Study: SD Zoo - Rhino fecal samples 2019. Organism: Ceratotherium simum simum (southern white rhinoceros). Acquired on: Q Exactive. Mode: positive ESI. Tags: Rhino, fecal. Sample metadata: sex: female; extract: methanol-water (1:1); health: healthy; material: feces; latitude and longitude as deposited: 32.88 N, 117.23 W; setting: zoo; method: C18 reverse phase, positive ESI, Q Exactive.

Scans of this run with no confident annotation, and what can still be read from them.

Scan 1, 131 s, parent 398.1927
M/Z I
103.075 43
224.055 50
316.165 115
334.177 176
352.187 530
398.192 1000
Losses from the precursor: CH2O2 to 352.187, CH2O2 + H2O to 334.177. Candidate ion formulas, none certain: C18H28N3O7+, score 0.87. Top candidate: [M+H]+ of C18H27N3O7. Assuming C18H28N3O7+: main product ions: 352.187 C17H26N3O5+, 334.177 C17H24N3O4+, 316.165 C17H22N3O3+, 224.055 C10H10NO5+, 103.075 C5H11O2+. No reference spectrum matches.

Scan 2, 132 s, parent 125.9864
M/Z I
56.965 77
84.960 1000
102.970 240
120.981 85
Likely calcium adduct ion: CaC3H4NO2+. Estimated probability 0.65.

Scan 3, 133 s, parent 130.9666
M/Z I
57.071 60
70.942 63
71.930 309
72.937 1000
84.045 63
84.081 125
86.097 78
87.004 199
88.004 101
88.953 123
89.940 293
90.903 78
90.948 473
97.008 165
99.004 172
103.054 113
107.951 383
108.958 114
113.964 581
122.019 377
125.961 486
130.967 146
Reads as inorganic or metal-containing ion. Estimated probability 0.80.

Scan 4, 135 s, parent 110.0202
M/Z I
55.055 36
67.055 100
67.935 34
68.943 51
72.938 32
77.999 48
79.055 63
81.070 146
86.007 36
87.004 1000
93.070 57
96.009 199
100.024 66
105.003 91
Likely magnesium adduct ion: MgC2H4N3O+. A better scan would help confirm this. Estimated probability 0.90.

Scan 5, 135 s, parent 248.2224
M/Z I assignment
56.009 46
57.070 63 C4H9+
88.076 108 C4H10NO+
106.086 1000 C4H12NO2+
248.222 144 precursor
Best ion formula, uncertain: C13H30NO3+. Estimated probability 0.90.

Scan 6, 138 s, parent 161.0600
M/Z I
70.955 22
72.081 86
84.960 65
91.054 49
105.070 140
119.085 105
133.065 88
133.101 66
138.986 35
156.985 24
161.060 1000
Composition C10H9O2+; not identified further.

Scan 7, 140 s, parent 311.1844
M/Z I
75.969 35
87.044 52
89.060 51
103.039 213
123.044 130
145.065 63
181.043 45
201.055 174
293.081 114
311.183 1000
By mass alone: 123.044 C7H7O2+, 103.039 C4H7O3+, 89.060 C4H9O2+, 87.044 C4H7O2+. No confident formula. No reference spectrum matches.

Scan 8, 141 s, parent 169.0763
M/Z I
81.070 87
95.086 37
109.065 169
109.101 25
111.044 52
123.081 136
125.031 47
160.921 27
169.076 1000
By mass alone: 109.101 C8H13+, 95.086 C7H11+, 81.070 C6H9+. No confident formula. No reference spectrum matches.

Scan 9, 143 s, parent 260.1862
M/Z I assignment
56.050 68 C3H6N+
74.060 1000 C3H8NO+
84.081 62 C5H10N+
90.049 63
91.964 54
164.873 78
218.108 63
237.226 65
260.187 143 precursor
Best ion formula, uncertain: C13H26NO4+. Estimated probability 0.63.

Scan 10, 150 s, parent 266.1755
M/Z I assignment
58.971 14
62.004 13 C4N+
79.870 12
100.076 131 C5H10NO+
107.049 27 C7H7O+
122.925 17
200.923 17
204.138 86 C13H18NO+ loss of C2H6O2
206.915 16
207.191 15
235.164 15
264.174 16
266.175 1000
Ion C15H24NO3+, likely [M+H]+ of C15H23NO3; structure open. A better scan would help confirm this. Estimated probability 0.82.
Possible structures for C15H23NO3 [M+H]+ (probability): 0.20 1-(2,5-dimethylphenoxy)-3-morpholin-4-ylpropan-2-ol, Cc1ccc(C)c(OCC(O)CN2CCOCC2)c1; 0.80 not listed

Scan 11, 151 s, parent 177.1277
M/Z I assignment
69.034 94 C4H5O+
81.070 89 C6H9+ loss of C6H8O
91.054 96 C7H7+ loss of C5H10O
93.070 155 C7H9+ loss of C5H8O
95.049 180 C6H7O+ loss of C6H10
107.086 325 C8H11+ loss of C4H6O
119.049 115 C8H7O+ loss of C4H10
119.086 100 C9H11+ loss of C3H6O
121.065 99 C8H9O+ loss of C4H8
121.102 215 C9H13+ loss of C3H4O
131.086 166 C10H11+ loss of C2H6O
132.081 126
133.101 151 C10H13+ loss of C2H4O
135.081 169 C9H11O+ loss of C3H6
135.117 129 C10H15+ loss of C2H2O
149.096 83 C10H13O+ loss of C2H4
149.133 154 C11H17+ loss of CO
154.942 93
159.081 132
159.117 299 C12H15+ loss of H2O
172.953 362
177.128 1000 precursor
Composition C12H17O+; not identified further. Estimated probability 1.00.

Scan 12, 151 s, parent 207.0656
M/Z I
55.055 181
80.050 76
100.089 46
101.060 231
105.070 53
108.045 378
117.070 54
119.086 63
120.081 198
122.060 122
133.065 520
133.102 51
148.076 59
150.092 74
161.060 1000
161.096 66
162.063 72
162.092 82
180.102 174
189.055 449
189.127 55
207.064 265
Losses from the precursor: H2O to 189.055, CH2O2 to 161.060, C2H2O3 to 133.065. Candidate ion formulas, none certain: C11H11O4+, score 0.94. Top candidate: [M+H]+ of C11H10O4. Assuming C11H11O4+: fragments: 189.055 C11H9O3+, 161.060 C10H9O2+, 133.065 C9H9O+, 119.086 C9H11+, 117.070 C9H9+, 105.070 C8H9+, 55.055 C4H7+. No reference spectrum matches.

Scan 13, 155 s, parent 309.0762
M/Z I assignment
85.084 25
105.966 28
147.044 34 C9H7O2+
207.080 32
211.074 28
235.077 88
253.086 102 C16H13O3+ loss of C2O2
263.071 815 C17H11O3+ loss of CH2O2
263.099 55
264.073 82
279.065 153 C17H11O4+ loss of CH2O
281.081 358 C17H13O4+ loss of CO
282.084 35
291.065 360 C18H11O4+ loss of H2O
292.070 97
309.076 1000 precursor
Ion C18H13O5+, likely [M+H]+ of C18H12O5; structure open. Estimated probability 0.74.
Possible structures for C18H12O5 [M+H]+ (probability): 0.06 4,9,11-trihydroxy-2-methyl-11H-benzo[b]fluorene-5,10-dione, Cc1cc(O)c2c(c1)C(O)C1=C2C(=O)c2cccc(O)c2C1=O; 0.05 Lagumycin B, Cc1cc(O)c2c(c1)COC1=C2C(=O)c2cccc(O)c2C1=O; 0.89 not listed

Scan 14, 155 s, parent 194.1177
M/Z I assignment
58.066 129 C3H8N+
84.960 29
107.049 22 C7H7O+ loss of C4H9NO
107.085 15
131.086 18
133.101 113 C10H13+ loss of CH3NO2
134.104 35
135.044 466 C8H7O2+ loss of C3H9N
135.080 16
136.047 18
147.117 26
149.097 22 C10H13O+ loss of CH3NO
175.112 19
188.924 18
194.118 1000 precursor
Tentatively (4-carboxyphenyl)methyl-trimethylazanium, C[N+](C)(C)Cc1ccc(C(=O)O)cc1 (C11H16NO2, [M]+). Estimated probability 0.54.
Possible structures for C11H16NO2 [M]+ (probability): 0.54 (4-carboxyphenyl)methyl-trimethylazanium, C[N+](C)(C)Cc1ccc(C(=O)O)cc1; 0.06 (3-carboxyphenyl)methyl-trimethylazanium, C[N+](C)(C)Cc1cccc(C(=O)O)c1; 0.40 not listed

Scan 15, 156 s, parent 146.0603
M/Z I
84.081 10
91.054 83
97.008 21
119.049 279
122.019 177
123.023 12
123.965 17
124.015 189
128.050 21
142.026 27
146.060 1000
Composition C9H8NO+; not identified further.

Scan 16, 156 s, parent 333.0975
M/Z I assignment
79.954 57
84.037 52
86.096 61
149.061 75 C9H9O2+
173.129 129
241.086 1000 C15H13O3+ loss of C2H4O4
241.109 96
242.090 92
269.081 138 C16H13O4+ loss of CH2O2 + H2O
274.803 64
287.091 650 C16H15O5+ loss of CH2O2
Composition C17H17O7+; not identified further. A better scan would help confirm this. Estimated probability 0.96.

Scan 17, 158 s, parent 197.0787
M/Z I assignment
56.965 74
94.099 57
109.101 59
137.060 160 C8H9O2+ loss of H5NaO2
197.079 1000 precursor
Best ion formula, uncertain: C8H14NaO4+. This ion alone may not settle the call. Estimated probability 0.89.

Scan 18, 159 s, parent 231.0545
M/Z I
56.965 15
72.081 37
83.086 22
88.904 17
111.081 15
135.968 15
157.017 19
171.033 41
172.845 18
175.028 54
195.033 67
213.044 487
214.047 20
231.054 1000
Reads as metal adduct ion. Estimated probability 0.95.

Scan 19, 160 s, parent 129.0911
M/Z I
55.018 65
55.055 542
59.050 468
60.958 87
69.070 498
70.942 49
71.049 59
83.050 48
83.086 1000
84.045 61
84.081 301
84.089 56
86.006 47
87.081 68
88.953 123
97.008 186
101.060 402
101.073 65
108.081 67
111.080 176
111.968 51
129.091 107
Losses from the precursor: H2O to 111.080, C2H4 to 101.060, CH2O2 to 83.086, C2H4O2 to 69.070. By mass alone: 111.080 C7H11O+, 101.060 C5H9O2+, 87.081 C5H11O+, 84.081 C5H10N+, 84.045 C4H6NO+, 83.086 C6H11+, 71.049 C4H7O+, 69.070 C5H9+, 55.018 C3H3O+. No confident formula. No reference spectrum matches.

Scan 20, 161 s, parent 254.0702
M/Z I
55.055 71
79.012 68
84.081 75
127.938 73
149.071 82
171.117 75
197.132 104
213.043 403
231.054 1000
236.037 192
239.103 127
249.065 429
Reads as metal adduct ion. Estimated probability 0.73.

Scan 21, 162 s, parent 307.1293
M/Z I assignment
84.081 21 C5H10N+
113.857 10
114.001 11
121.911 10
123.964 11
168.065 16 C8H10NO3+
178.087 59 C10H12NO2+
205.098 18 C11H13N2O2+
206.081 34 C11H12NO3+
219.112 29 C12H15N2O2+ loss of C3H4O3
229.098 17 C13H13N2O2+ loss of C2H6O3
230.081 42 C13H12NO3+ loss of C2H7NO2
244.098 26 C14H14NO3+ loss of CH5NO2
247.109 109 C13H15N2O3+ loss of C2H4O2
265.118 138
265.142 42
266.121 12
272.091 29 C15H14NO4+ loss of H2O + NH3
289.119 142 C15H17N2O4+ loss of H2O
307.129 1000 precursor
Ion C15H19N2O5+, likely [M+H]+ of C15H18N2O5; structure open. Estimated probability 0.88.

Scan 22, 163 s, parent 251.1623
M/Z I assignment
53.904 31
96.045 41
148.055 46
160.862 44
193.084 217 C9H14NaO3+ loss of C4H10
251.162 1000 precursor
Best ion formula, uncertain: C13H24NaO3+. A better scan would help confirm this. Estimated probability 0.90.
Possible structures for C13H24O3 [M+Na]+ (probability): 0.26 menthyl lactate, CC1CCC(C(C)C)C(OC(=O)C(C)O)C1; 0.74 not listed
